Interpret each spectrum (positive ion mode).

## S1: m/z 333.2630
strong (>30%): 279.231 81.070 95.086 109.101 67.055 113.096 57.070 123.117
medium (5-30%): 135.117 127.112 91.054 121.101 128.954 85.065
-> Losses from the precursor: 3 H2O to 279.231. Ion C18H37O5+, likely [M+H]+ of C18H36O5; structure open. Likely class: Fatty Acyls. Confidence 0.95. Retention 264 s.
Structure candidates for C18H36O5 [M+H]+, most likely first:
- 9,11,12-trihydroxyoctadecanoic acid, CCCCCCC(O)C(O)CC(O)CCCCCCCC(=O)O (9%)
- 10,11,12-trihydroxyoctadecanoic acid, CCCCCCC(O)C(O)C(O)CCCCCCCCC(=O)O (6%)
- 9,10,12-trihydroxyoctadecanoic acid, CCCCCCC(O)CC(O)C(O)CCCCCCCC(=O)O (5%)
- none of these (80%)

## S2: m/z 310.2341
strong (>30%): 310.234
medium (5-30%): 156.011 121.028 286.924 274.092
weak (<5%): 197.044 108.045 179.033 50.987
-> Ion formula C16H33NNaO3+; adduct and structure open. Another ion of the same compound would help confirm this. Retention 265 s.

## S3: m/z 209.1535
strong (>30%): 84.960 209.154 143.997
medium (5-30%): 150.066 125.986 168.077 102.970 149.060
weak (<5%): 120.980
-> Tentative composition C13H21O2+. Another ion of the same compound would help confirm this. Much of the strong signal is not assigned to this ion. Retention 266 s.

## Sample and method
Mass spectrometer: Q Exactive
Study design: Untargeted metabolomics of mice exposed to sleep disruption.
Run type: blank
Method: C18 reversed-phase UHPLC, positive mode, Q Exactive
Dataset: ONR MouseStudy
Repository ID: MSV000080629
